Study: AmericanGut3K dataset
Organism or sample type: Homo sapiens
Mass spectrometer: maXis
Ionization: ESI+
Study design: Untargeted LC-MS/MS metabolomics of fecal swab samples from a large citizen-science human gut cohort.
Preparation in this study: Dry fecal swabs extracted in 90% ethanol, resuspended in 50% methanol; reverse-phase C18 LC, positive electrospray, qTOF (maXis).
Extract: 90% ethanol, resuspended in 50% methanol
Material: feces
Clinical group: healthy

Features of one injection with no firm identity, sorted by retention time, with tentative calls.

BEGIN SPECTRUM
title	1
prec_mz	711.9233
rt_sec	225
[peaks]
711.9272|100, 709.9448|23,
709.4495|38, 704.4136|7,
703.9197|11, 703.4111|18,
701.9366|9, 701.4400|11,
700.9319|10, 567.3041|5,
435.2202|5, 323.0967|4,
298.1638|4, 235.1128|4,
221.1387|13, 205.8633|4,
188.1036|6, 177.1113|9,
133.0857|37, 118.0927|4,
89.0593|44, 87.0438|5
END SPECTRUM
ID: Low-mass fragments fit 89.0593 C4H9O2+, 87.0438 C4H7O2+. Possible markers: 89.0593 (polyethylene glycol unit).

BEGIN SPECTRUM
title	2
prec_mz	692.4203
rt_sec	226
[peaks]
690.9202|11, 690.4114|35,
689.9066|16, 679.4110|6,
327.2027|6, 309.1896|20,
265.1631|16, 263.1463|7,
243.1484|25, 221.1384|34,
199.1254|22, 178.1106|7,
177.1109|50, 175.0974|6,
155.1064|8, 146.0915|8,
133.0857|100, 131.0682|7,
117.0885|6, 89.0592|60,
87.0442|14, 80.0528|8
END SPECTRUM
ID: Tentative composition C34H62NO13+. A better scan would help confirm this.
Peaks: 309.1896 C14H29O7+; 265.1631 C12H25O6+; 221.1384 C10H21O5+; 155.1064 C9H15O2+; 133.0857 C6H13O3+; 89.0592 C4H9O2+; 87.0442 C4H7O2+

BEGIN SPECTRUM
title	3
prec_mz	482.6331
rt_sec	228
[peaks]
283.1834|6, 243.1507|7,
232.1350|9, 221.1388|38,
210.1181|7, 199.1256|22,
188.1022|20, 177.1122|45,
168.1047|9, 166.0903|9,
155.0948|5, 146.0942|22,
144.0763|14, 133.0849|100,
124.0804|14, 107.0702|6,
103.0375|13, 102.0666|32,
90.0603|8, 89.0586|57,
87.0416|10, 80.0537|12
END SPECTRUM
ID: Low-mass fragments fit 107.0702 C4H11O3+, 89.0586 C4H9O2+. Possible markers: 89.0586 (polyethylene glycol unit).

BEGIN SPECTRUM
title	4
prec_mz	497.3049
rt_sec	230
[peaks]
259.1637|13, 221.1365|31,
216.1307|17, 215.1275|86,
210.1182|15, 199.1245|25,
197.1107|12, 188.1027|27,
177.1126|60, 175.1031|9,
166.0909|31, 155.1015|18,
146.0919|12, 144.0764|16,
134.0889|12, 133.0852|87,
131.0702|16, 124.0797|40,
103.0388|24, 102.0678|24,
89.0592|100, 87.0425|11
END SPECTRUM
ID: Low-mass fragments fit 131.0702 C6H11O3+, 103.0388 C4H7O3+, 89.0592 C4H9O2+. Possible markers: 89.0592 (polyethylene glycol unit).

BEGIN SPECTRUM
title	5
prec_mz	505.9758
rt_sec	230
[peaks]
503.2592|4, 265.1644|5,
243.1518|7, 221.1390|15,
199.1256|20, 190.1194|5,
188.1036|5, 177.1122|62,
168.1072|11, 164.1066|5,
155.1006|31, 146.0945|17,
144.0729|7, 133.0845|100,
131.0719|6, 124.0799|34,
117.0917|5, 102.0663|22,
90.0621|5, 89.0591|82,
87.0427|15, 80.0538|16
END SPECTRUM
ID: Low-mass fragments fit 117.0917 C6H13O2+, 89.0591 C4H9O2+. Possible markers: 89.0591 (polyethylene glycol unit).

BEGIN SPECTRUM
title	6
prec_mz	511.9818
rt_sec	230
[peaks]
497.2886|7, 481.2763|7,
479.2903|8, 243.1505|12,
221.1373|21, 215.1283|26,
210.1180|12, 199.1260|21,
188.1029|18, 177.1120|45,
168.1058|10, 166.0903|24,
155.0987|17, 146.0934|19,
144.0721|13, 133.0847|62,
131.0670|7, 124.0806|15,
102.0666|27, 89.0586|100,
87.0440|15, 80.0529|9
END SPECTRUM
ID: Low-mass fragments fit 89.0586 C4H9O2+, 87.0440 C4H7O2+. Possible markers: 89.0586 (polyethylene glycol unit).

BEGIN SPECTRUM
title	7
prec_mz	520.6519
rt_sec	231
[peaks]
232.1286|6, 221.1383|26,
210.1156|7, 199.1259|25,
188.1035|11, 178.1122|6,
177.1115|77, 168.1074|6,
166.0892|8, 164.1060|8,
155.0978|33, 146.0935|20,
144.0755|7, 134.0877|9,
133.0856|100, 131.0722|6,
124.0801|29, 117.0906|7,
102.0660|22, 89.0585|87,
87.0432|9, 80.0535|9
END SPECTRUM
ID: Low-mass fragments fit 144.0755 C5H10N3O2+, 89.0585 C4H9O2+, 87.0432 C4H7O2+. Possible markers: 89.0585 (polyethylene glycol unit).

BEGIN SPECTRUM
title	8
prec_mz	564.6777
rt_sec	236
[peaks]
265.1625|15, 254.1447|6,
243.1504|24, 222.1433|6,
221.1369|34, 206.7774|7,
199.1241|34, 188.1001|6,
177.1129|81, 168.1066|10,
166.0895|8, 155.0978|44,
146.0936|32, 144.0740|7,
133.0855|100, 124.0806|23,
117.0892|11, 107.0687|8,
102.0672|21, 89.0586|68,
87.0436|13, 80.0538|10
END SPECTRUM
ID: Low-mass fragments fit 89.0586 C4H9O2+, 87.0436 C4H7O2+. Possible markers: 89.0586 (polyethylene glycol unit).

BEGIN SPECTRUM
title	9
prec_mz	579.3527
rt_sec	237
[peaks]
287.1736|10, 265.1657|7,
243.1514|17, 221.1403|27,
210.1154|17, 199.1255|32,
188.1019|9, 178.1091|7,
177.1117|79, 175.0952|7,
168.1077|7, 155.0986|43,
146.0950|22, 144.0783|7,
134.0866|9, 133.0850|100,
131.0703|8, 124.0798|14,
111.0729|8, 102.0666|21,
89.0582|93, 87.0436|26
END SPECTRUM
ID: Tentative composition C32H51O9+. A better scan would help confirm this.

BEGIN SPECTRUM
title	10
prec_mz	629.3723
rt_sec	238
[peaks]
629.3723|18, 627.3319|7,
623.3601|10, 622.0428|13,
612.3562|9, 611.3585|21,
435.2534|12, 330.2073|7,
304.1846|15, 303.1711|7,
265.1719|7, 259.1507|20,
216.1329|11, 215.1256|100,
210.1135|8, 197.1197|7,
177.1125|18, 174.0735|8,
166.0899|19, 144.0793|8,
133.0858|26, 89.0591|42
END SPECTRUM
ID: Tentative composition C29H57O14+. A better scan would help confirm this.

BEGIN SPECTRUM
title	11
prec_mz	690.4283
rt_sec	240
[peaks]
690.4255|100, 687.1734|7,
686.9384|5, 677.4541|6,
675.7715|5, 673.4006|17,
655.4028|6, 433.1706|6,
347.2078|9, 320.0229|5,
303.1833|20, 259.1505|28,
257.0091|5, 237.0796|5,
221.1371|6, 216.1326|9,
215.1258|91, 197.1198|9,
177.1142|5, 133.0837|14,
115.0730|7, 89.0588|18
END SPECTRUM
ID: The ion is C31H64NO15+. A better scan would help confirm this.

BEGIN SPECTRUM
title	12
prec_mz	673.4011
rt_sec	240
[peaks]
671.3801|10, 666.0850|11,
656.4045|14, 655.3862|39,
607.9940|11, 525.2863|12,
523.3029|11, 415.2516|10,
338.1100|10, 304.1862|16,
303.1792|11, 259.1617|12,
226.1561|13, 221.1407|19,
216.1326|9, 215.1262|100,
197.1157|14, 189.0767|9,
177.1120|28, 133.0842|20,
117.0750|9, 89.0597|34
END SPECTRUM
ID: Tentative composition C31H61O15+.
Peaks: 655.3862 C31H59O14+ (loss of H2O); 525.2863 C24H45O12+ (loss of C7H16O3); 415.2516 C18H39O10+; 303.1792 C15H27O6+; 215.1262 C11H19O4+; 197.1157 C11H17O3+; 89.0597 C4H9O2+

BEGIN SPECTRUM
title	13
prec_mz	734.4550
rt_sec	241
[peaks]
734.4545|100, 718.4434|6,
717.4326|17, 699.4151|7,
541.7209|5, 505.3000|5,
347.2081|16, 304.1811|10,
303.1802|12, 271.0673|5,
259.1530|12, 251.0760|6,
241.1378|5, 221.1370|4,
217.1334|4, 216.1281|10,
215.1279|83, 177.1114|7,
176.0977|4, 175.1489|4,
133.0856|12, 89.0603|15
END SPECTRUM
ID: Likely formula C33H64O16 ([M+NH4]+, ion C33H68NO16+).
Peaks: 734.4545 C33H68NO16+ precursor; 699.4151 C33H63O15+ (loss of H2O + NH3); 347.2081 C20H29NO4+•; 304.1811 C22H24O+•; 303.1802 C15H27O6+; 259.1530 C13H23O5+; 251.0760 C9H15O8+; 221.1370 C10H21O5+; 215.1279 C11H19O4+; 175.1489 C13H19+; 133.0856 C6H13O3+; 89.0603 C4H9O2+
Chance of each structure for C33H64O16 [M+NH4]+: O=C(O)CCCCCCCC(=O)OCCOCCOCCOCCOCCOCCOCCOCCOCCOCCOCCOCCO (in silico) (19%); none of these (81%)

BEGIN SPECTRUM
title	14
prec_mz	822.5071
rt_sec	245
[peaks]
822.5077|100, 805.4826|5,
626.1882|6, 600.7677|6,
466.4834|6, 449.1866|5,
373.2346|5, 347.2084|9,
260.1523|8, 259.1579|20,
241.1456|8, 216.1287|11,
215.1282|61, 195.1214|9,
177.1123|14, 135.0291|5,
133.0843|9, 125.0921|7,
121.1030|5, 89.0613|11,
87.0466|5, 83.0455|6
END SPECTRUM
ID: Likely formula C37H72O18 ([M+NH4]+, ion C37H76NO18+). A better scan would help confirm this.
Peaks: 822.5077 C37H76NO18+ precursor; 805.4826 C37H73O18+ (loss of NH3); 373.2346 C23H33O4+; 347.2084 C20H29NO4+•; 241.1456 C16H19NO+•; 215.1282 C11H19O4+; 195.1214 C8H19O5+; 135.0291 C4H7O5+
Chance of each structure for C37H72O18 [M+NH4]+: O=C(O)CCCCCCCC(=O)OCCOCCOCCOCCOCCOCCOCCOCCOCCOCCOCCOCCOCCOCCO (in silico) (16%); none of these (84%)

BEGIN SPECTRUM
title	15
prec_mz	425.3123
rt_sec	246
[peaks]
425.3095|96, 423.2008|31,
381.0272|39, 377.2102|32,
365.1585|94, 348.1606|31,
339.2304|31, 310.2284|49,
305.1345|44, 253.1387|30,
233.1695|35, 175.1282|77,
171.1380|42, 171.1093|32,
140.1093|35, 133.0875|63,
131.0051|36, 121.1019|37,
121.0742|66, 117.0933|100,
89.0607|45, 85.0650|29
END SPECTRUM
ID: Tentative composition C21H45O8+. A better scan would help confirm this.

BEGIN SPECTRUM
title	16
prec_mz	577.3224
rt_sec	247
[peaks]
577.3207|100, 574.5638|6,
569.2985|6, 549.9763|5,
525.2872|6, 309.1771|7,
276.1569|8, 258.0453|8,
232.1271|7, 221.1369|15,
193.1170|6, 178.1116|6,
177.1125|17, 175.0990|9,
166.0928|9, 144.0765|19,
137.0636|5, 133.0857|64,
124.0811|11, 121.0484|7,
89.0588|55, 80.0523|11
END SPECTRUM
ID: Tentative composition C28H49O12+.
Peaks: 577.3207 C28H49O12+ precursor; 525.2872 C24H45O12+ (loss of C4H4); 221.1369 C10H21O5+; 133.0857 C6H13O3+; 121.0484 C4H9O4+; 89.0588 C4H9O2+

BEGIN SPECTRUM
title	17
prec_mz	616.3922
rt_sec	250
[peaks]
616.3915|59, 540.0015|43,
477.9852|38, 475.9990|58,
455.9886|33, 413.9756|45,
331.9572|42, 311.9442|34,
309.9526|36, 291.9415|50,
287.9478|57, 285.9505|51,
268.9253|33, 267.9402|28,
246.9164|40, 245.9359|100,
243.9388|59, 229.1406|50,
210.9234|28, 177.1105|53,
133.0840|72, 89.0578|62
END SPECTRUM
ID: Tentative composition C28H58NO13+. A better scan would help confirm this. Some main peaks are unassigned, so the spectrum may be mixed.

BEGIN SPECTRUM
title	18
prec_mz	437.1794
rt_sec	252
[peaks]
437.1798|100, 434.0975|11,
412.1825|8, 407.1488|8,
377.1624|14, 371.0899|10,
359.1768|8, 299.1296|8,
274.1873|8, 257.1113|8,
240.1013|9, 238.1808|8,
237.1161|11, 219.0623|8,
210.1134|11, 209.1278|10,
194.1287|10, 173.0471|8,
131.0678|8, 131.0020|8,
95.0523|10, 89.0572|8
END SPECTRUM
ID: Tentative composition C20H30NaO9+. A better scan would help confirm this.

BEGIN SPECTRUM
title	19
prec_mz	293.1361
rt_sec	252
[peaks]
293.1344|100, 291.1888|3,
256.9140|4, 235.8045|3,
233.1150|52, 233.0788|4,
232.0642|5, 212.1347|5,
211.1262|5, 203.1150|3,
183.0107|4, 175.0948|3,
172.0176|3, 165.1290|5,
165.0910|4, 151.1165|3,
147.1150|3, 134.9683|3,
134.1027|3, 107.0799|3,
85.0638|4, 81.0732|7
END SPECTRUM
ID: Tentative composition C14H22NaO5+.
Peaks: 293.1344 C14H22NaO5+ precursor; 233.1150 C12H18NaO3+ (loss of C2H4O2); 233.0788 C11H14NaO4+ (loss of C3H8O); 165.0910 C10H13O2+ (loss of C4H9NaO3); 134.9683 C4NaO4+ (loss of C10H22O); 85.0638 C5H9O+
Chance of each structure for C14H22O5 [M+Na]+: oxolan-2-ylmethyl 1-acetyloxycyclohexane-1-carboxylate, CC(=O)OC1(C(=O)OCC2CCCO2)CCCCC1 (12%); CC(=O)OCC1CC2COCC2CC1COC(C)=O (8%); none of these (80%)

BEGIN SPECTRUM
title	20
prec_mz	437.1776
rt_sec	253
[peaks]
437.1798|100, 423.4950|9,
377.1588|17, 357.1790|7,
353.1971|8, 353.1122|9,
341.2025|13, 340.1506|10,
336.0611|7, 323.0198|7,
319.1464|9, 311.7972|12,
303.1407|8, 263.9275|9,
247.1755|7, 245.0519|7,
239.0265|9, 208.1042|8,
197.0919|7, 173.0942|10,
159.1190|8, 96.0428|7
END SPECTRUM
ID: Tentative composition C20H30NaO9+. A better scan would help confirm this.

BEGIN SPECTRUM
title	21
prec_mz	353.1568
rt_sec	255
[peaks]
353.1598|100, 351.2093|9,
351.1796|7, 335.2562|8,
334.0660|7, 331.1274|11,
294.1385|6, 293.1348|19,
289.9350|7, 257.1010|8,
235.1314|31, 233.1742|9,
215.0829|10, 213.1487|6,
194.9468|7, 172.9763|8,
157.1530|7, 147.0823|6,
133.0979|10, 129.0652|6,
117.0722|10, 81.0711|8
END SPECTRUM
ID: Mass differences fit C2H4O2 to 293.1348. Low-mass fragments fit 129.0652 C5H9N2O2+.

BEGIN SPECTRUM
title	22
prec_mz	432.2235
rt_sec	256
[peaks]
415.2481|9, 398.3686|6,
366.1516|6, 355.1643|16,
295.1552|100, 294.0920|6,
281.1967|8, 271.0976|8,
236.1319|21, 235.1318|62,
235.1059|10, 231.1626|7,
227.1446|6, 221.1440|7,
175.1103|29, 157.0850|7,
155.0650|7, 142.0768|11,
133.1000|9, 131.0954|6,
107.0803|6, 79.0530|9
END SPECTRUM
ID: Tentative composition C20H34NO9+. A better scan would help confirm this.
Peaks: 366.1516 C18H24NO7+ (loss of C2H10O2); 295.1552 C16H23O5+ (loss of C4H11NO4); 281.1967 C13H29O6+ (loss of C7H5NO3); 235.1318 C14H19O3+ (loss of C6H15NO6); 175.1103 C12H15O+; 157.0850 C8H13O3+; 142.0768 C11H10+•; 133.1000 C10H13+; 79.0530 C6H7+
